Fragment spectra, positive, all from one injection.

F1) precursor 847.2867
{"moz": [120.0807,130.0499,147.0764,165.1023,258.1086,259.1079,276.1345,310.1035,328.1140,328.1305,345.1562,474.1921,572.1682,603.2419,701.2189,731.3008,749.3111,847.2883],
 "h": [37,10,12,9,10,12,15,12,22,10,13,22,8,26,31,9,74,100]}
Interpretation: C32H48N8O17P+; most likely C32H47N8O17P as [M+H]+. No structure assigned. Class: Polypeptides. Eluted at 50 s.
Possible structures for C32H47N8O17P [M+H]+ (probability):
- NC(=O)CCC(NC(=O)C(CCC(=O)O)NC(=O)C(CCC(=O)O)NC(=O)C(COP(=O)(O)O)NC(=O)C(CCC(N)=O)NC(=O)C(N)Cc1ccccc1)C(=O)O (in silico) 0.14
- other 0.86
Assigned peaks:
- m/z 847.2883 C32H48N8O17P+ (precursor)
- m/z 749.3111 C32H45N8O13+
- m/z 731.3008 C30H48N6O13P+
- m/z 328.1140 C13H18N3O7+
- m/z 276.1345 C14H18N3O3+
- m/z 259.1079 C14H15N2O3+
- m/z 165.1023 C9H13N2O+
- m/z 147.0764 C5H11N2O3+
- m/z 130.0499 C5H8NO3+
- m/z 120.0807 C8H10N+

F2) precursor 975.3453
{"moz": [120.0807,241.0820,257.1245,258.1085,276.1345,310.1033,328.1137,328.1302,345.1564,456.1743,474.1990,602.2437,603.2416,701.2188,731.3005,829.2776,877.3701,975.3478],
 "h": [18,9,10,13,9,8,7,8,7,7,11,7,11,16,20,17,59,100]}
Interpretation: Fragments with one fitting formula: 120.0807 C8H10N+. No formula scored well. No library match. Eluted at 52 s.

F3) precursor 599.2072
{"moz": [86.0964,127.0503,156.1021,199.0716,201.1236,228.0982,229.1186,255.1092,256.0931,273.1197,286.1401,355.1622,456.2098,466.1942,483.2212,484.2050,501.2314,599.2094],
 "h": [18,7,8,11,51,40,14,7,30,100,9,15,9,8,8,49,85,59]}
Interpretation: Fragments with one fitting formula: 156.1021 C8H14NO2+, 127.0503 C5H7N2O2+, 86.0964 C5H12N+. No formula scored well. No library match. Eluted at 53 s.

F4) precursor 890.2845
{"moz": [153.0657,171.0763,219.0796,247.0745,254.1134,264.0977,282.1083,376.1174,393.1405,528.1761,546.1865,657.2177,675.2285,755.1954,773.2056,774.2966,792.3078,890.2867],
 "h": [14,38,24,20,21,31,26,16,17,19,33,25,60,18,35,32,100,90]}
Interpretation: Losses from the precursor: H3PO4 to 792.3078. Fragments with one fitting formula: 171.0763 C7H11N2O3+, 153.0657 C7H9N2O2+. No formula scored well. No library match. Eluted at 55 s.

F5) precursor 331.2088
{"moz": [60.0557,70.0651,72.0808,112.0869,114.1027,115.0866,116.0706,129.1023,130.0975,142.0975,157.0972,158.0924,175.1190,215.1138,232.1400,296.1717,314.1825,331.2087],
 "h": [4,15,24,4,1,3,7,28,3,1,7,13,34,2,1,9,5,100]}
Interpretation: Tentatively glycylvalylarginine, CC(C)C(NC(=O)CN)C(=O)NC(CCCN=C(N)N)C(=O)O or a related isomer (C13H26N6O4, [M+H]+). Class: Polypeptides. Eluted at 55 s.
Possible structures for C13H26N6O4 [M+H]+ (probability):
- glycylvalylarginine, CC(C)C(NC(=O)CN)C(=O)NC(CCCN=C(N)N)C(=O)O 0.52
- other 0.48
Assigned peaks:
- m/z 331.2087 C13H27N6O4+ (precursor)
- m/z 314.1825 C13H24N5O4+
- m/z 296.1717 C13H22N5O3+
- m/z 215.1138 C8H15N4O3+
- m/z 175.1190 C6H15N4O2+
- m/z 158.0924 C6H12N3O2+
- m/z 157.0972 C7H13N2O2+
- m/z 142.0975 C6H12N3O+
- m/z 130.0975 C5H12N3O+
- m/z 129.1023 C6H13N2O+
- m/z 116.0706 C5H10NO2+
- m/z 115.0866 C5H11N2O+
- m/z 112.0869 C5H10N3+
- m/z 72.0808 C4H10N+
- m/z 70.0651 C4H8N+

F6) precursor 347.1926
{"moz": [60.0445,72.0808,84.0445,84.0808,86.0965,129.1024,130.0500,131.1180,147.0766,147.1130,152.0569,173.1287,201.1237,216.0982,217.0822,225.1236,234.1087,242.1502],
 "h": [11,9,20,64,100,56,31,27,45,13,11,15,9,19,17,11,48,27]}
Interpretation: Best ion formula, uncertain: C14H27N4O6+. Eluted at 55 s.
Assigned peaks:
- m/z 242.1502 C11H20N3O3+
- m/z 234.1087 C8H16N3O5+
- m/z 225.1236 C11H17N2O3+
- m/z 217.0822 C8H13N2O5+
- m/z 216.0982 C8H14N3O4+
- m/z 201.1237 C9H17N2O3+
- m/z 173.1287 C8H17N2O2+
- m/z 147.1130 C6H15N2O2+
- m/z 147.0766 C5H11N2O3+
- m/z 131.1180 C6H15N2O+
- m/z 130.0500 C5H8NO3+
- m/z 129.1024 C6H13N2O+
- m/z 86.0965 C5H12N+
- m/z 84.0808 C5H10N+
- m/z 84.0445 C4H6NO+
- m/z 72.0808 C4H10N+
- m/z 60.0445 C2H6NO+

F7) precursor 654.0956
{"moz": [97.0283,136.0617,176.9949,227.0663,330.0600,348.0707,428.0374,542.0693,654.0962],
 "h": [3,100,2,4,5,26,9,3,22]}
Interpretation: Tentatively Nc1ncnc2c1ncn2C1OC(COP(=O)(O)OP(=O)(O)OC2C(CO)OC(n3ccc(=O)[nH]c3=O)C2O)C(O)C1O or a related isomer (C19H25N7O15P2, [M+H]+). Eluted at 56 s.
Assigned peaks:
- m/z 654.0962 C19H26N7O15P2+ (precursor)
- m/z 136.0617 C5H6N5+

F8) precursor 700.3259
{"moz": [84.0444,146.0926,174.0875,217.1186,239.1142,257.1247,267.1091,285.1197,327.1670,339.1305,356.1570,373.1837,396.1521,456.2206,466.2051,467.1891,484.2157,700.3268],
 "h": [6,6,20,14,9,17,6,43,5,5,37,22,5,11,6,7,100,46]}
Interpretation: Formula candidates: C37H43FN7O6+, score 0.79; C28H46N9O12+, score 0.21. The first would be C37H42FN7O6 as [M+H]+. Under C37H43FN7O6+: fragment formulas: 339.1305 C14H19N4O6+, 174.0875 C6H12N3O3+, 146.0926 C5H12N3O2+, 84.0444 C4H6NO+. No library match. Eluted at 57 s.

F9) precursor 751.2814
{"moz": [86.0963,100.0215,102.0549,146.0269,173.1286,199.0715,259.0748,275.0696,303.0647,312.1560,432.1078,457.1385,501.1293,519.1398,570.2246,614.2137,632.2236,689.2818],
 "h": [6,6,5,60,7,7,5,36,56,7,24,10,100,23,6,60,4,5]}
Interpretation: Fragments with one fitting formula: 173.1286 C8H17N2O2+, 86.0963 C5H12N+. No formula scored well. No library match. Eluted at 58 s.

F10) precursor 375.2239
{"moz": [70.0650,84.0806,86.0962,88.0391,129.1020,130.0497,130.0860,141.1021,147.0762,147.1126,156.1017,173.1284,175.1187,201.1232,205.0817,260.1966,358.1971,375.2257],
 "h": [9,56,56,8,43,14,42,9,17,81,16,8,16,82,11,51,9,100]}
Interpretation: Tentatively aspartylisoleucyllysine, CCC(C)C(NC(=O)C(N)CC(=O)O)C(=O)NC(CCCCN)C(=O)O or a related isomer (C16H30N4O6, [M+H]+). Class: Polypeptides. Eluted at 58 s.
Assigned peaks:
- m/z 375.2257 C16H31N4O6+ (precursor)
- m/z 358.1971 C16H28N3O6+
- m/z 260.1966 C12H26N3O3+
- m/z 205.0817 C7H13N2O5+
- m/z 201.1232 C9H17N2O3+
- m/z 175.1187 C6H15N4O2+
- m/z 173.1284 C8H17N2O2+
- m/z 156.1017 C8H14NO2+
- m/z 147.1126 C6H15N2O2+
- m/z 147.0762 C5H11N2O3+
- m/z 141.1021 C7H13N2O+
- m/z 130.0860 C6H12NO2+
- m/z 130.0497 C5H8NO3+
- m/z 129.1020 C6H13N2O+
- m/z 88.0391 C3H6NO2+
- m/z 86.0962 C5H12N+
- m/z 84.0806 C5H10N+
- m/z 70.0650 C4H8N+

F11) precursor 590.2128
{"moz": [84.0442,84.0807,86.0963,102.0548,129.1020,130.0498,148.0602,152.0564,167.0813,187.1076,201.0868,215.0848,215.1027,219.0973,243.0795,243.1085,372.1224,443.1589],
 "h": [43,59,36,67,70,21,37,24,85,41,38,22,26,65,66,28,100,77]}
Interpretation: C23H36N5O11S+; most likely C23H35N5O11S as [M+H]+. No structure assigned. Class: Polypeptides. This scan alone may not settle the call. Eluted at 59 s.
Possible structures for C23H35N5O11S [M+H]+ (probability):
- CSCCC(NC(=O)C1CCC(=O)N1)C(=O)NC(CCC(=O)O)C(=O)NC(C)C(=O)NC(CCC(=O)O)C(=O)O (in silico) 0.21
- other 0.79
Assigned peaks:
- m/z 372.1224 C15H22N3O6S+
- m/z 243.1085 C9H15N4O4+
- m/z 219.0973 C8H15N2O5+
- m/z 215.1027 C9H15N2O4+
- m/z 201.0868 C8H13N2O4+
- m/z 187.1076 C8H15N2O3+
- m/z 167.0813 C8H11N2O2+
- m/z 152.0564 C5H6N5O+
- m/z 148.0602 C5H10NO4+
- m/z 130.0498 C5H8NO3+
- m/z 129.1020 C6H13N2O+
- m/z 102.0548 C4H8NO2+
- m/z 86.0963 C5H12N+
- m/z 84.0807 C5H10N+
- m/z 84.0442 C4H6NO+

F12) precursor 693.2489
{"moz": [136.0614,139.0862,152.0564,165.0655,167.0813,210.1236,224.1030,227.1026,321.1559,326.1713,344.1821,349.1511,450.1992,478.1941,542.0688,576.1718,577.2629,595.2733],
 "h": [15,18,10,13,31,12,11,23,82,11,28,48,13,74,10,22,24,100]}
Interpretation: Best ion formula, uncertain: C26H42N6O14P+. Eluted at 59 s.
Possible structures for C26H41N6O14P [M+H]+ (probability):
- CC(NC(=O)C1CCC(=O)N1)C(=O)NC(COP(=O)(O)O)C(=O)N1CCCC1C(=O)NC(CCC(=O)O)C(=O)NC(C(=O)O)C(C)C (in silico) 0.13
- other 0.87
Assigned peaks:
- m/z 595.2733 C26H39N6O10+
- m/z 577.2629 C24H42N4O10P+
- m/z 326.1713 C15H24N3O5+
- m/z 321.1559 C15H21N4O4+
- m/z 227.1026 C10H15N2O4+
- m/z 224.1030 C10H14N3O3+
- m/z 210.1236 C10H16N3O2+
- m/z 152.0564 C5H6N5O+
- m/z 136.0614 C5H6N5+

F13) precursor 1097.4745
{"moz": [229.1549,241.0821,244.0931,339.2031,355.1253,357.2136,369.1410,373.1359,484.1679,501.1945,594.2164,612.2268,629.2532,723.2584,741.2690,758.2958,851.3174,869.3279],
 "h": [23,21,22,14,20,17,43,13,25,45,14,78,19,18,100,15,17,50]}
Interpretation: No formula scored well. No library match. Eluted at 59 s.

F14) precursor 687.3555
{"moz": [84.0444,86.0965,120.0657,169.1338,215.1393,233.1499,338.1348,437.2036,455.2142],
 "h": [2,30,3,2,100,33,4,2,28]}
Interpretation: Best ion formula, uncertain: C30H51N6O12+. This ion alone may not settle the call. Eluted at 62 s.
Assigned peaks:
- m/z 455.2142 C20H31N4O8+
- m/z 215.1393 C10H19N2O3+
- m/z 86.0965 C5H12N+

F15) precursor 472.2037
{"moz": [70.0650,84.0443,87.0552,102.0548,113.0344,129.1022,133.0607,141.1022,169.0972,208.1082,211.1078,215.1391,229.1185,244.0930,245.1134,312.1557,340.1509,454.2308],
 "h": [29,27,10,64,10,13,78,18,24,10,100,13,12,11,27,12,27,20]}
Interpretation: Best ion formula, uncertain: C19H30N5O9+. Eluted at 63 s.
Assigned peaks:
- m/z 340.1509 C15H22N3O6+
- m/z 312.1557 C14H22N3O5+
- m/z 245.1134 C10H17N2O5+
- m/z 244.0930 C9H14N3O5+
- m/z 229.1185 C10H17N2O4+
- m/z 215.1391 C10H19N2O3+
- m/z 211.1078 C10H15N2O3+
- m/z 208.1082 C10H14N3O2+
- m/z 169.0972 C8H13N2O2+
- m/z 141.1022 C7H13N2O+
- m/z 133.0607 C4H9N2O3+
- m/z 129.1022 C6H13N2O+
- m/z 113.0344 C4H5N2O2+
- m/z 102.0548 C4H8NO2+
- m/z 87.0552 C3H7N2O+
- m/z 84.0443 C4H6NO+
- m/z 70.0650 C4H8N+

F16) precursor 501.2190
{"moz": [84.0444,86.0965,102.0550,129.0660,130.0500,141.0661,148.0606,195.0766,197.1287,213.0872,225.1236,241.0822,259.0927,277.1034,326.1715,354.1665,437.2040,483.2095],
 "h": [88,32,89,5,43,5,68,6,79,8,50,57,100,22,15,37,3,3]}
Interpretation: C21H33N4O10+; most likely C21H32N4O10 as [M+H]+. No structure assigned. Eluted at 63 s.
Possible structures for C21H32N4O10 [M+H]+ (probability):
- CC(C)CC(NC(=O)C1CCC(=O)N1)C(=O)NC(CCC(=O)O)C(=O)NC(CCC(=O)O)C(=O)O (in silico) 0.13
- CCC(C)C(NC(=O)C1CCC(=O)N1)C(=O)NC(CCC(=O)O)C(=O)NC(CCC(=O)O)C(=O)O (in silico) 0.05
- other 0.82
Assigned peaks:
- m/z 354.1665 C16H24N3O6+
- m/z 326.1715 C15H24N3O5+
- m/z 277.1034 C10H17N2O7+
- m/z 259.0927 C10H15N2O6+
- m/z 241.0822 C10H13N2O5+
- m/z 225.1236 C11H17N2O3+
- m/z 213.0872 C9H13N2O4+
- m/z 197.1287 C10H17N2O2+
- m/z 195.0766 C9H11N2O3+
- m/z 148.0606 C5H10NO4+
- m/z 141.0661 C6H9N2O2+
- m/z 130.0500 C5H8NO3+
- m/z 129.0660 C5H9N2O2+
- m/z 102.0550 C4H8NO2+
- m/z 86.0965 C5H12N+
- m/z 84.0444 C4H6NO+

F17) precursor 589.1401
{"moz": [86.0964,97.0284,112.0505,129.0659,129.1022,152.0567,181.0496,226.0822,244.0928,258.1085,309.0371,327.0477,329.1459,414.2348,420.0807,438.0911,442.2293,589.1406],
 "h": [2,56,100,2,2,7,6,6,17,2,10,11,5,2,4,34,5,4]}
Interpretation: Tentatively Nc1ccn(C2OC(COP(=O)(O)OC3C(CO)OC(n4cnc5c(=O)[nH]c(N)nc54)C3O)C(O)C2O)c(=O)n1 or a related isomer (C19H25N8O12P, [M+H]+). Class: Pyrimidine nucleotides. Eluted at 64 s.
Possible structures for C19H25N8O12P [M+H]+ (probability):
- Nc1ccn(C2OC(COP(=O)(O)OC3C(CO)OC(n4cnc5c(=O)[nH]c(N)nc54)C3O)C(O)C2O)c(=O)n1 0.16
- Nc1ccn(C2OC(CO)C(OP(=O)(O)OCC3OC(n4cnc5c(=O)[nH]c(N)nc54)C(O)C3O)C2O)c(=O)n1 0.06
- N=c1ccn(C2OC(CO)C(O)C2OP(=O)(O)OCC2OC(n3cnc4c(O)nc(=N)[nH]c43)C(O)C2O)c(O)n1 0.03
- other 0.75
Assigned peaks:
- m/z 589.1406 C19H26N8O12P+ (precursor)
- m/z 244.0928 C9H14N3O5+
- m/z 226.0822 C9H12N3O4+
- m/z 181.0496 C9H9O4+
- m/z 152.0567 C5H6N5O+
- m/z 112.0505 C4H6N3O+
- m/z 97.0284 C5H5O2+

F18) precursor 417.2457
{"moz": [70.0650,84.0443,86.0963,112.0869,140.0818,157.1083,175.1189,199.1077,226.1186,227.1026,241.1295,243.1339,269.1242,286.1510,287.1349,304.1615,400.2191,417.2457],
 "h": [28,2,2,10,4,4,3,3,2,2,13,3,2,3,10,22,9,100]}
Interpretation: Tentatively Arg-Glu-Ile, CCC(C)C(NC(=O)C(CCC(=O)O)NC(=O)C(N)CCCN=C(N)N)C(=O)O or a related isomer (C17H32N6O6, [M+H]+). Class: Polypeptides. Eluted at 65 s.
Possible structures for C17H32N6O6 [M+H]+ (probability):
- Arg-Glu-Ile, CCC(C)C(NC(=O)C(CCC(=O)O)NC(=O)C(N)CCCN=C(N)N)C(=O)O 0.18
- Arg-Glu-Leu, CC(C)CC(NC(=O)C(CCC(=O)O)NC(=O)C(N)CCCN=C(N)N)C(=O)O 0.11
- other 0.71
Assigned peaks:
- m/z 417.2457 C17H33N6O6+ (precursor)
- m/z 400.2191 C17H30N5O6+
- m/z 304.1615 C11H22N5O5+
- m/z 287.1349 C11H19N4O5+
- m/z 286.1510 C11H20N5O4+
- m/z 269.1242 C11H17N4O4+
- m/z 241.1295 C10H17N4O3+
- m/z 227.1026 C10H15N2O4+
- m/z 226.1186 C10H16N3O3+
- m/z 199.1077 C9H15N2O3+
- m/z 175.1189 C6H15N4O2+
- m/z 157.1083 C6H13N4O+
- m/z 140.0818 C6H10N3O+
- m/z 112.0869 C5H10N3+
- m/z 86.0963 C5H12N+
- m/z 84.0443 C4H6NO+
- m/z 70.0650 C4H8N+

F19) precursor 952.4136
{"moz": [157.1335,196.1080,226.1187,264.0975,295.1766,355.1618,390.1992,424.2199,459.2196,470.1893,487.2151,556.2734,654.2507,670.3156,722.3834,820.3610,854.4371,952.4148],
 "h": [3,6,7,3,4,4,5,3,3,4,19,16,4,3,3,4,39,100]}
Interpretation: Losses from the precursor: H3PO4 to 854.4371. Fragments with one fitting formula: 157.1335 C8H17N2O+. No formula scored well. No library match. Eluted at 65 s.

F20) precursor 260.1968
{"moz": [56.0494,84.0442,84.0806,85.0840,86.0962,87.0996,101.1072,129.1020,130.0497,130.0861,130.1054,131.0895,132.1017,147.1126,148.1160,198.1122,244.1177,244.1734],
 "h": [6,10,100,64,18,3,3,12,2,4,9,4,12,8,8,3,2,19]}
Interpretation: Tentatively H-Lys-Leu-OH, CC(C)CC(NC(=O)C(N)CCCCN)C(=O)O or a related isomer (C12H25N3O3, [M+H]+). Eluted at 65 s.
Assigned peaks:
- m/z 147.1126 C6H15N2O2+
- m/z 132.1017 C6H14NO2+
- m/z 129.1020 C6H13N2O+
- m/z 86.0962 C5H12N+
- m/z 84.0806 C5H10N+
- m/z 84.0442 C4H6NO+
- m/z 56.0494 C3H6N+

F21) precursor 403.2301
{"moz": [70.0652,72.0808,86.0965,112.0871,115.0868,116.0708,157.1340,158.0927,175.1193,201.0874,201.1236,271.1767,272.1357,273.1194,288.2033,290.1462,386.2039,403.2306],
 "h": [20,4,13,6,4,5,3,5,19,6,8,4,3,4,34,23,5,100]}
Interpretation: Tentatively Asp-Ile-Arg, CCC(C)C(NC(=O)C(N)CC(=O)O)C(=O)NC(CCCN=C(N)N)C(=O)O or a related isomer (C16H30N6O6, [M+H]+). Class: Polypeptides. Eluted at 69 s.
Assigned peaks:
- m/z 403.2306 C16H31N6O6+ (precursor)
- m/z 386.2039 C16H28N5O6+
- m/z 290.1462 C10H20N5O5+
- m/z 288.2033 C12H26N5O3+
- m/z 273.1194 C10H17N4O5+
- m/z 272.1357 C10H18N5O4+
- m/z 271.1767 C12H23N4O3+
- m/z 201.1236 C9H17N2O3+
- m/z 175.1193 C6H15N4O2+
- m/z 158.0927 C6H12N3O2+
- m/z 157.1340 C8H17N2O+
- m/z 116.0708 C5H10NO2+
- m/z 115.0868 C5H11N2O+
- m/z 112.0871 C5H10N3+
- m/z 86.0965 C5H12N+
- m/z 72.0808 C4H10N+
- m/z 70.0652 C4H8N+

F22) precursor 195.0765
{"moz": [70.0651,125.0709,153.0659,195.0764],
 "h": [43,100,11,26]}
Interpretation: Tentatively O=C(O)CC1NC(=O)C2CCCN2C1=O or a related isomer (C9H12N2O4, [M+H-H2O]+). Eluted at 69 s.
Possible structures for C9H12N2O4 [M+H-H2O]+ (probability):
- O=C(O)CC1NC(=O)C2CCCN2C1=O 0.61
- other 0.39
Assigned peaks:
- m/z 195.0764 C9H11N2O3+ (precursor)
- m/z 153.0659 C7H9N2O2+
- m/z 125.0709 C6H9N2O+
- m/z 70.0651 C4H8N+

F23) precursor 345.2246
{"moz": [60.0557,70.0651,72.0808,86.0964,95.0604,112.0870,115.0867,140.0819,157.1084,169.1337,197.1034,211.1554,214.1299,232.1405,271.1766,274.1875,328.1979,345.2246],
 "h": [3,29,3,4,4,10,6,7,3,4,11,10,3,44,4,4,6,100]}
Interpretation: Tentatively Gly-Arg-Ile, CCC(C)C(NC(=O)C(CCCN=C(N)N)NC(=O)CN)C(=O)O or a related isomer (C14H28N6O4, [M+H]+). Class: Polypeptides. Eluted at 73 s.
Assigned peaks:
- m/z 345.2246 C14H29N6O4+ (precursor)
- m/z 328.1979 C14H26N5O4+
- m/z 274.1875 C11H24N5O3+
- m/z 271.1766 C12H23N4O3+
- m/z 232.1405 C8H18N5O3+
- m/z 214.1299 C8H16N5O2+
- m/z 211.1554 C10H19N4O+
- m/z 197.1034 C8H13N4O2+
- m/z 169.1337 C9H17N2O+
- m/z 157.1084 C6H13N4O+
- m/z 140.0819 C6H10N3O+
- m/z 115.0867 C5H11N2O+
- m/z 112.0870 C5H10N3+
- m/z 95.0604 C5H7N2+
- m/z 86.0964 C5H12N+
- m/z 72.0808 C4H10N+
- m/z 70.0651 C4H8N+

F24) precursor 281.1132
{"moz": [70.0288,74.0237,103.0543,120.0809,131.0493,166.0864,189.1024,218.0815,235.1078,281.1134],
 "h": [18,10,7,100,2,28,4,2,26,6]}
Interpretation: Tentatively beta-aspartyl-phenylalanine, NC(CC(=O)NC(Cc1ccccc1)C(=O)O)C(=O)O (C13H16N2O5, [M+H]+). Eluted at 74 s.
Possible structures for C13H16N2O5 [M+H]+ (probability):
- beta-aspartyl-phenylalanine, NC(CC(=O)NC(Cc1ccccc1)C(=O)O)C(=O)O 0.62
- Asp-Phe, NC(CC(=O)O)C(=O)NC(Cc1ccccc1)C(=O)O 0.05
- other 0.33
Assigned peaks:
- m/z 281.1134 C13H17N2O5+ (precursor)
- m/z 235.1078 C12H15N2O3+
- m/z 166.0864 C9H12NO2+
- m/z 120.0809 C8H10N+
- m/z 103.0543 C8H7+
- m/z 74.0237 C2H4NO2+
- m/z 70.0288 C3H4NO+

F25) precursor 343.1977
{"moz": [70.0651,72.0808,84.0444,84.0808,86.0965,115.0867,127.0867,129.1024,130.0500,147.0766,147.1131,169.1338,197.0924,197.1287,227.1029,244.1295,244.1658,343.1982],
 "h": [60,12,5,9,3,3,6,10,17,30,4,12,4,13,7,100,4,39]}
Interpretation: Tentatively Val-Pro-Gln, CC(C)C(N)C(=O)N1CCCC1C(=O)NC(CCC(N)=O)C(=O)O or a related isomer (C15H26N4O5, [M+H]+). Class: Carboxylic acids and derivatives. Eluted at 75 s.
Possible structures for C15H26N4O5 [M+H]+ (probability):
- Val-Pro-Gln, CC(C)C(N)C(=O)N1CCCC1C(=O)NC(CCC(N)=O)C(=O)O 0.70
- other 0.30
Assigned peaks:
- m/z 343.1982 C15H27N4O5+ (precursor)
- m/z 244.1295 C10H18N3O4+
- m/z 227.1029 C10H15N2O4+
- m/z 197.1287 C10H17N2O2+
- m/z 169.1338 C9H17N2O+
- m/z 147.0766 C5H11N2O3+
- m/z 130.0500 C5H8NO3+
- m/z 129.1024 C6H13N2O+
- m/z 127.0867 C6H11N2O+
- m/z 84.0808 C5H10N+
- m/z 84.0444 C4H6NO+
- m/z 72.0808 C4H10N+
- m/z 70.0651 C4H8N+

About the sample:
Acquired on: Orbitrap Fusion Lumos
Preparation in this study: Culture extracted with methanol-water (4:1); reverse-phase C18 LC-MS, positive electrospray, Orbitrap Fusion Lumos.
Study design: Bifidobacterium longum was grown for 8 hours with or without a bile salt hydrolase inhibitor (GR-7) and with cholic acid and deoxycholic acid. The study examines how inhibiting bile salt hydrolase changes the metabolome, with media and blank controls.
Sample: run type: pooled QC; method: C18 reverse phase, positive ESI, Orbitrap Fusion Lumos
Data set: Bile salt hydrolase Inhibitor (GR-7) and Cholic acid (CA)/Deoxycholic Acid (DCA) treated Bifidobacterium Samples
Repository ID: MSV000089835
